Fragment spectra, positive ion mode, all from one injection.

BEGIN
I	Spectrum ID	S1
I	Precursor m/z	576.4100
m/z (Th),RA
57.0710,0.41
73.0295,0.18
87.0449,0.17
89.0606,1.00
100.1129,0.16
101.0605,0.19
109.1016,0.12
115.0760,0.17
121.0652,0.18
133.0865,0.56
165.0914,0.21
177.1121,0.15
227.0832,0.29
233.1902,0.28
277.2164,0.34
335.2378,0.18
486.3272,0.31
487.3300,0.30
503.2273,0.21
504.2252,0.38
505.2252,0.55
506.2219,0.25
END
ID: Best ion formula, uncertain: C30H58NO9+. Estimated probability 0.54. Retention time: 838 s.
Annotated peaks: 57.0710 C4H9+; 73.0295 C3H5O2+; 87.0449 C4H7O2+; 89.0606 C4H9O2+; 101.0605 C5H9O2+; 109.1016 C8H13+; 115.0760 C6H11O2+; 121.0652 C8H9O+; 133.0865 C6H13O3+; 165.0914 C10H13O2+; 177.1121 C8H17O4+; 233.1902 C16H25O+; 277.2164 C18H29O2+; 487.3300 C26H47O8+
Candidates for C30H54O9 [M+NH4]+, with the chance of each: CCCCCCCCc1ccc(OCCOCCOCCOCCOCCOCCOCCOCCO)cc1 0.13; not listed 0.87

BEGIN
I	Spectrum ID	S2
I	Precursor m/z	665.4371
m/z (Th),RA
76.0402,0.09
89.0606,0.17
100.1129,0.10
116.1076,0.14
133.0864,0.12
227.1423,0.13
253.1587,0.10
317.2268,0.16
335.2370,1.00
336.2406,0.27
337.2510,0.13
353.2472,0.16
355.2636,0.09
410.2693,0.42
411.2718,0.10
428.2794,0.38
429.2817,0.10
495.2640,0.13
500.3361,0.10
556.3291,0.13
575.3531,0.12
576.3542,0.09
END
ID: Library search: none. Formula: undetermined. Fragments with one fitting formula: 100.1129 C6H14N+, 89.0606 C4H9O2+, 76.0402 C2H6NO2+. Retention time: 840 s.

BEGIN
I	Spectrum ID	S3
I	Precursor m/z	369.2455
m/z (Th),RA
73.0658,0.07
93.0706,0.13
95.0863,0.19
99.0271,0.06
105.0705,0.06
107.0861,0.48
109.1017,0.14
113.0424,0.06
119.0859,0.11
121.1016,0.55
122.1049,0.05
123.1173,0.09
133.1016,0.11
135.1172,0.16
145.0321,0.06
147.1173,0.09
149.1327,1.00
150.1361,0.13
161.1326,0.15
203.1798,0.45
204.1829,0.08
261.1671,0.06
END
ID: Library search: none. Ranked ion formulas (unconfirmed): C21H37O3S+ (92% of fragment height). Under C21H37O3S+: fragment formulas: 203.1798 C15H23+, 161.1326 C12H17+, 149.1327 C11H17+, 147.1173 C11H15+, 145.0321 C6H9O2S+, 135.1172 C10H15+, 133.1016 C10H13+, 123.1173 C9H15+, 121.1016 C9H13+, 119.0859 C9H11+, 113.0424 C6H9S+, 109.1017 C8H13+, 107.0861 C8H11+, 105.0705 C8H9+, 99.0271 C5H7S+, 95.0863 C7H11+, 93.0706 C7H9+, 73.0658 C4H9O+. Retention time: 838 s.

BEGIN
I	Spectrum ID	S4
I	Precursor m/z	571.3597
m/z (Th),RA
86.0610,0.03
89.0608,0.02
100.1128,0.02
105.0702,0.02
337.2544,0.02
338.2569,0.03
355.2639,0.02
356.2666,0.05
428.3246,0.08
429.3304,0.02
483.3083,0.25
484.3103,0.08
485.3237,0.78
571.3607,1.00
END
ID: Ion C32H52NaO7+, likely [M+Na]+ of C32H52O7; structure open. A better scan would help confirm this. Estimated probability 0.73. Retention time: 835 s.
Annotated peaks: 483.3083 C28H44NaO5+; 485.3237 C28H46NaO5+; 571.3607 C32H52NaO7+ (precursor)

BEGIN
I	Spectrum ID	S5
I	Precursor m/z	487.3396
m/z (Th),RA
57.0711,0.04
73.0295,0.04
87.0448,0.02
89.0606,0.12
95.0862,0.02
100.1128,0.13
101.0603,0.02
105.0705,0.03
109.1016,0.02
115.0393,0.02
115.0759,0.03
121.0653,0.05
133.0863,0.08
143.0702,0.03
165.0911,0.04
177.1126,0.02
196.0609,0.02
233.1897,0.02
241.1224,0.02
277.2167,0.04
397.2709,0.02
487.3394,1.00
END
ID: Composition C28H48NaO5+; not identified further. Likely class: Steroids and steroid derivatives. This ion alone may not settle the call. Estimated probability 0.96. Retention time: 839 s.
Annotated peaks: 57.0711 C4H9+; 73.0295 C3H5O2+; 87.0448 C4H7O2+; 95.0862 C7H11+; 101.0603 C5H9O2+; 105.0705 C8H9+; 109.1016 C8H13+; 115.0393 C5H7O3+; 115.0759 C6H11O2+; 121.0653 C8H9O+; 165.0911 C10H13O2+; 397.2709 C24H38NaO3+; 487.3394 C28H48NaO5+ (precursor)

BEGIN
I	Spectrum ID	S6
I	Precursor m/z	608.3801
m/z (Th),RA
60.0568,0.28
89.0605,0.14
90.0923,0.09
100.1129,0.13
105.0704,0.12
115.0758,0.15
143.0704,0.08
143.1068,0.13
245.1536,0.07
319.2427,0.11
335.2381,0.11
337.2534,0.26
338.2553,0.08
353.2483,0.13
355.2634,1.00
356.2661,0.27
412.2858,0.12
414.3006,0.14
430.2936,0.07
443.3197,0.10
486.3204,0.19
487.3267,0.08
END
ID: Ion C33H54NO9+, likely [M+H]+ of C33H53NO9; structure open. Estimated probability 0.74. Retention time: 840 s.
Annotated peaks: 90.0923 C4H12NO+; 100.1129 C6H14N+; 105.0704 C8H9+; 115.0758 C6H11O2+; 143.1068 C8H15O2+; 245.1536 C16H21O2+; 319.2427 C24H31+; 337.2534 C24H33O+; 353.2483 C24H33O2+; 355.2634 C24H35O2+; 412.2858 C26H38NO3+; 414.3006 C26H40NO3+

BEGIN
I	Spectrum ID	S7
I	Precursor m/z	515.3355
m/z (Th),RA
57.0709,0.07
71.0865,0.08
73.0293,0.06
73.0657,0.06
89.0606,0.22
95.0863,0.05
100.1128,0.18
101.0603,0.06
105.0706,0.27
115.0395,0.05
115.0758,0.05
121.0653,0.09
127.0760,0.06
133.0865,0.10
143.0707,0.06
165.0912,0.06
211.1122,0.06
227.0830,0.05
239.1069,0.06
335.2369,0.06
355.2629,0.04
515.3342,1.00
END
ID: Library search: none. Formula: undetermined. Fragments with one fitting formula: 115.0395 C5H7O3+, 105.0706 C8H9+, 100.1128 C6H14N+, 95.0863 C7H11+, 89.0606 C4H9O2+, 73.0657 C4H9O+, 73.0293 C3H5O2+, 71.0865 C5H11+, 57.0709 C4H9+. Retention time: 840 s.

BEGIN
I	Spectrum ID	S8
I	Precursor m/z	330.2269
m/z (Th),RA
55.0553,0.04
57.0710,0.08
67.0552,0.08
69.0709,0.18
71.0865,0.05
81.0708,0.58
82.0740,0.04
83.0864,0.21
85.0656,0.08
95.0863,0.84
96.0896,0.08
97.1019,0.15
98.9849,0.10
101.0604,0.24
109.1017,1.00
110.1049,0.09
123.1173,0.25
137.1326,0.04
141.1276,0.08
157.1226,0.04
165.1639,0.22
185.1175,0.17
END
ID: Ion C17H32NO5+, likely [M+NH4]+ of C17H28O5; structure open. Estimated probability 0.82. Retention time: 834 s.
Annotated peaks: 55.0553 C4H7+; 57.0710 C4H9+; 67.0552 C5H7+; 69.0709 C5H9+; 71.0865 C5H11+; 81.0708 C6H9+; 83.0864 C6H11+; 85.0656 C5H9O+; 95.0863 C7H11+; 97.1019 C7H13+; 101.0604 C5H9O2+; 109.1017 C8H13+; 123.1173 C9H15+; 141.1276 C9H17O+; 157.1226 C9H17O2+; 165.1639 C12H21+; 185.1175 C10H17O3+

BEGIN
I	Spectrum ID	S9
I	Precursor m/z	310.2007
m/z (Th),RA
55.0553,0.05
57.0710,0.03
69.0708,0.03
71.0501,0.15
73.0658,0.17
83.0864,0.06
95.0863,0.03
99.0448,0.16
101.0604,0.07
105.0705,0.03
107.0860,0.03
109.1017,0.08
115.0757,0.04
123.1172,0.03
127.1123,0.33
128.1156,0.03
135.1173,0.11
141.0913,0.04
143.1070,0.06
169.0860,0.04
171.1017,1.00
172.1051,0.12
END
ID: Ion C17H28NO4+, likely [M+NH4]+ of C17H24O4; structure open. Estimated probability 0.84. Retention time: 834 s.
Annotated peaks: 55.0553 C4H7+; 71.0501 C4H7O+; 73.0658 C4H9O+; 83.0864 C6H11+; 99.0448 C5H7O2+; 101.0604 C5H9O2+; 109.1017 C8H13+; 127.1123 C8H15O+; 135.1173 C10H15+; 143.1070 C8H15O2+; 171.1017 C9H15O3+

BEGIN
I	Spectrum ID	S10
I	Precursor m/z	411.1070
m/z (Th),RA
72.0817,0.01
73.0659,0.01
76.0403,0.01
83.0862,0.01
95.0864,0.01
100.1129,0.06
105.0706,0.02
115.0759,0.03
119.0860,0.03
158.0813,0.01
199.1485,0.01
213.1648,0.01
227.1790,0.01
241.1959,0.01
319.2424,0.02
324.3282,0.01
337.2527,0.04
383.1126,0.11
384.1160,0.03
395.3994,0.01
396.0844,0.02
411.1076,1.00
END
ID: Best ion formula, uncertain: C22H19O8+. This ion alone may not settle the call. Estimated probability 0.69. Retention time: 835 s.
Annotated peaks: 73.0659 C4H9O+; 83.0862 C6H11+; 95.0864 C7H11+; 105.0706 C8H9+; 115.0759 C6H11O2+; 119.0860 C9H11+; 383.1126 C21H19O7+; 396.0844 C21H16O8+•; 411.1076 C22H19O8+ (precursor)

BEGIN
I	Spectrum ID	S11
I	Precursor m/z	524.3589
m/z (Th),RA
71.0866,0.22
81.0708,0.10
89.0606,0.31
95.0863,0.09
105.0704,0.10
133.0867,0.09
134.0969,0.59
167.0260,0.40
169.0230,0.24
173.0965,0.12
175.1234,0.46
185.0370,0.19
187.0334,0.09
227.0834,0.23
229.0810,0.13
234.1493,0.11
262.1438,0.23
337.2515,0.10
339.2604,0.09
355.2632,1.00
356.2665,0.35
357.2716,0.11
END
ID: Best ion formula, uncertain: C29H50NO7+. Retention time: 839 s.

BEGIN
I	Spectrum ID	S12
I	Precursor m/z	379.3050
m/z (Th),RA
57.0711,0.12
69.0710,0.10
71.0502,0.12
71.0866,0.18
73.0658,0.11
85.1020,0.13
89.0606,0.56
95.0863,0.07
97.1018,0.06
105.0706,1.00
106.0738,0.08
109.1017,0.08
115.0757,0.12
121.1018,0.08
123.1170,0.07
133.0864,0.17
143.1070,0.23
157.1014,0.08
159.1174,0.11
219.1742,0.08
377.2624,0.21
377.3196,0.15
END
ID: Best ion formula, uncertain: C20H43O6+. Estimated probability 0.69. Retention time: 838 s.
Annotated peaks: 57.0711 C4H9+; 69.0710 C5H9+; 71.0502 C4H7O+; 71.0866 C5H11+; 73.0658 C4H9O+; 85.1020 C6H13+; 89.0606 C4H9O2+; 95.0863 C7H11+; 97.1018 C7H13+; 105.0706 C8H9+; 109.1017 C8H13+; 115.0757 C6H11O2+; 121.1018 C9H13+; 123.1170 C9H15+; 133.0864 C6H13O3+; 143.1070 C8H15O2+; 157.1014 C12H13+; 159.1174 C12H15+
Candidates for C20H42O6 [M+H]+, with the chance of each: 2-[2-[2-[2-(2-decoxyethoxy)ethoxy]ethoxy]ethoxy]ethanol, CCCCCCCCCCOCCOCCOCCOCCOCCO 0.26; not listed 0.74

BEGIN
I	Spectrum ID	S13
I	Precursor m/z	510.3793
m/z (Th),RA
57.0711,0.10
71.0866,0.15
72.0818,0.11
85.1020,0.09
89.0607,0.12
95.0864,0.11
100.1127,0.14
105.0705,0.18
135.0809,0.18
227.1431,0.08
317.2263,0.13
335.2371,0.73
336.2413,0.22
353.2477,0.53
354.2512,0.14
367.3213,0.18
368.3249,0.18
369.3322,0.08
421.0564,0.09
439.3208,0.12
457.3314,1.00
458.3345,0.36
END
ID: Best ion formula, uncertain: C29H52NO6+. Estimated probability 0.64. Retention time: 838 s.
Annotated peaks: 57.0711 C4H9+; 71.0866 C5H11+; 72.0818 C4H10N+; 85.1020 C6H13+; 95.0864 C7H11+; 100.1127 C6H14N+; 105.0705 C8H9+; 135.0809 C9H11O+; 227.1431 C16H19O+; 367.3213 C23H43O3+; 439.3208 C29H43O3+; 457.3314 C29H45O4+

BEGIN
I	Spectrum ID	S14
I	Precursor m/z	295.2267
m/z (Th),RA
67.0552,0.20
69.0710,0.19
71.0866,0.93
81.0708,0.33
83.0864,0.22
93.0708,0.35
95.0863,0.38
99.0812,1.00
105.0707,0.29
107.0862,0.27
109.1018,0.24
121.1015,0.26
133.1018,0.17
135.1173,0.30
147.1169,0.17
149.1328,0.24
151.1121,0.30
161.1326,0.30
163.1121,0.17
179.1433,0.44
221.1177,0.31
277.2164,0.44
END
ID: A weak lead: FA 18:3;O, C18H30O3, [M+H]+. Estimated probability 0.53. Retention time: 839 s.
Annotated peaks: 67.0552 C5H7+; 69.0710 C5H9+; 71.0866 C5H11+; 81.0708 C6H9+; 83.0864 C6H11+; 93.0708 C7H9+; 95.0863 C7H11+; 99.0812 C6H11O+; 105.0707 C8H9+; 107.0862 C8H11+; 109.1018 C8H13+; 121.1015 C9H13+; 133.1018 C10H13+; 135.1173 C10H15+; 147.1169 C11H15+; 149.1328 C11H17+; 151.1121 C10H15O+; 161.1326 C12H17+; 163.1121 C11H15O+; 179.1433 C12H19O+; 277.2164 C18H29O2+

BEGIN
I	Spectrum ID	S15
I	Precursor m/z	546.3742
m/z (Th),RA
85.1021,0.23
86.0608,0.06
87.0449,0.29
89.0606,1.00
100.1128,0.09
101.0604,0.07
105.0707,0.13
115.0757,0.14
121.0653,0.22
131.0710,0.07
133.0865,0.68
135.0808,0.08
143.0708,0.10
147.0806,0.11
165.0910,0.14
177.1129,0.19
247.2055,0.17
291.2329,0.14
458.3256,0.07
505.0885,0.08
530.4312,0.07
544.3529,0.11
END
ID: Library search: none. Formula: undetermined. Fragments with one fitting formula: 105.0707 C8H9+, 101.0604 C5H9O2+, 100.1128 C6H14N+, 89.0606 C4H9O2+, 87.0449 C4H7O2+, 86.0608 C4H8NO+, 85.1021 C6H13+. Retention time: 838 s.

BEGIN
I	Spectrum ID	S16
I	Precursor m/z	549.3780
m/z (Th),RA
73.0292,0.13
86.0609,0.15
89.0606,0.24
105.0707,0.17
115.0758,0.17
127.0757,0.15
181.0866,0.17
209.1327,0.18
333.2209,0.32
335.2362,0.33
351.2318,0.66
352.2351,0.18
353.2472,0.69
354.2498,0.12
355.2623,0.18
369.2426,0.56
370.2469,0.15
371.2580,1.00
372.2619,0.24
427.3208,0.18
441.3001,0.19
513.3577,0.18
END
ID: Best ion formula, uncertain: C32H53O7+. This ion alone may not settle the call. Much of the strong signal is not assigned to this ion. Retention time: 837 s.

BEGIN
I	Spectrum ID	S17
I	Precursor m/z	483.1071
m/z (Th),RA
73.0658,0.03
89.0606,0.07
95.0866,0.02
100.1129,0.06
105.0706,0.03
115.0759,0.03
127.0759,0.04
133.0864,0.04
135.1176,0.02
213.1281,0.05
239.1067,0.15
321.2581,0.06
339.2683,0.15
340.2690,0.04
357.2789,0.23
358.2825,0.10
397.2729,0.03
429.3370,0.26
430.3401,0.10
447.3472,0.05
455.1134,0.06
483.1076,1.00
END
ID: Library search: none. Formula: undetermined. Mass differences fit CO to 455.1134. Fragments with one fitting formula: 135.1176 C10H15+, 105.0706 C8H9+, 100.1129 C6H14N+, 95.0866 C7H11+, 89.0606 C4H9O2+, 73.0658 C4H9O+. Retention time: 835 s.

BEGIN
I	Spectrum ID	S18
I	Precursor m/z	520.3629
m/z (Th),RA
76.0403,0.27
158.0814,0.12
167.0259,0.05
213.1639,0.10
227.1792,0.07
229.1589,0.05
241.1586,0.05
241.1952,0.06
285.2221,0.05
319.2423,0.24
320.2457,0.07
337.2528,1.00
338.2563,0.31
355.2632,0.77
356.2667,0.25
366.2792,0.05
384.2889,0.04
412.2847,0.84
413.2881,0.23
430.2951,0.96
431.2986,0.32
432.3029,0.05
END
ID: Best ion formula, uncertain: C30H50NO6+. Estimated probability 0.65. Retention time: 834 s.
Annotated peaks: 76.0403 C2H6NO2+; 158.0814 C7H12NO3+; 213.1639 C16H21+; 227.1792 C17H23+; 229.1589 C16H21O+; 241.1586 C17H21O+; 241.1952 C18H25+; 285.2221 C20H29O+; 355.2632 C24H35O2+; 412.2847 C23H40O6+•; 430.2951 C26H40NO4+

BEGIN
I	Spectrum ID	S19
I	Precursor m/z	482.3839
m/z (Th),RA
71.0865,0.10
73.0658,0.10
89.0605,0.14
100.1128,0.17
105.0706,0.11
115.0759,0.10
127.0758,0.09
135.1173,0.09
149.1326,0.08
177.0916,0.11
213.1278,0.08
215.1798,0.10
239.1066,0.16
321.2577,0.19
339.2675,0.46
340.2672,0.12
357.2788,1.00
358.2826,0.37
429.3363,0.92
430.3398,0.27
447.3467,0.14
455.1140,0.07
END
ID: Composition C28H52NO5+; not identified further. Much of the strong signal is not assigned to this ion. Retention time: 837 s.

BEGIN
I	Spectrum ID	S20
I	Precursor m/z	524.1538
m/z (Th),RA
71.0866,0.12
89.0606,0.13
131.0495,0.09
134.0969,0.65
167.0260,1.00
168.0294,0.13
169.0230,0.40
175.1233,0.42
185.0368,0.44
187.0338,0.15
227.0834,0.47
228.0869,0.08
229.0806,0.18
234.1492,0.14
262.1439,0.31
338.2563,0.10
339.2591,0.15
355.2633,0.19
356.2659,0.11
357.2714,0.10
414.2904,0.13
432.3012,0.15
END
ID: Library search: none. Formula: undetermined. Fragments with one fitting formula: 134.0969 C9H12N+, 89.0606 C4H9O2+, 71.0866 C5H11+. Retention time: 836 s.

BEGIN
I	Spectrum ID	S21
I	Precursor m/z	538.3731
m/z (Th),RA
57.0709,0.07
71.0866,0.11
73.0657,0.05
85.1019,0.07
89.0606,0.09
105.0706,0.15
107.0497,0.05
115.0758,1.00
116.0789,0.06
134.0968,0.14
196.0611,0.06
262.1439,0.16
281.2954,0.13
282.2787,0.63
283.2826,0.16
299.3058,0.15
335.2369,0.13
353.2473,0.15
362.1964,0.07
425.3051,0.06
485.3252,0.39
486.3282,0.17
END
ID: Best ion formula, uncertain: C30H52NO7+. Estimated probability 0.72. Retention time: 834 s.
Annotated peaks: 57.0709 C4H9+; 71.0866 C5H11+; 73.0657 C4H9O+; 85.1019 C6H13+; 105.0706 C8H9+; 107.0497 C7H7O+; 115.0758 C6H11O2+; 196.0611 C9H10NO4+; 262.1439 C15H20NO3+; 282.2787 C18H36NO+; 425.3051 C28H41O3+; 485.3252 C30H45O5+

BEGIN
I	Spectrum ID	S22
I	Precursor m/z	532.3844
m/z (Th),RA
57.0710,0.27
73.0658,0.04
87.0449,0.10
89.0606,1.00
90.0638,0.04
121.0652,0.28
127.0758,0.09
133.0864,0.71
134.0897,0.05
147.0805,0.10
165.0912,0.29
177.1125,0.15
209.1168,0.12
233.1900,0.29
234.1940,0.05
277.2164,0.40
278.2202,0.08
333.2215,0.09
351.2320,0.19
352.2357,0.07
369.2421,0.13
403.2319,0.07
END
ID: [M+NH4]+ of C28H50O8, probably CC(C)(C)CC(C)(C)c1ccc(OCCOCCOCCOCCOCCOCCOCCO)cc1. Likely class: Benzene and substituted derivatives. Estimated probability 0.76. Retention time: 835 s.
Annotated peaks: 57.0710 C4H9+ (*C(C)(C)C); 73.0658 C4H9O+; 87.0449 C4H7O2+; 121.0652 C8H9O+; 127.0758 C7H11O2+; 147.0805 C10H11O+; 165.0912 C10H13O2+; 209.1168 C12H17O3+; 233.1900 C16H25O+ (*CCOc1ccc(C(C)(C)CC(C)(C)C)cc1); 277.2164 C18H29O2+ (*CCOCCOc1ccc(C(C)(C)CC(C)(C)C)cc1); 403.2319 C20H35O8+ (*c1ccc(OCCOCCOCCOCCOCCOCCOCCO)cc1)
Candidates for C28H50O8 [M+NH4]+, with the chance of each: CC(C)(C)CC(C)(C)c1ccc(OCCOCCOCCOCCOCCOCCOCCO)cc1 0.76; not listed 0.24

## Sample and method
Sample origin: Fusarium fujikuroi
Mass spectrometer: Q Exactive
Medium: high-nitrogen ICI medium (60 mM NH4NO3)
Treatment: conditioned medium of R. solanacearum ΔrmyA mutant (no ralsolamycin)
Material: culture extract
Data set: Fusarium
Tags: Co-Culture 10% ICI 100% ICI
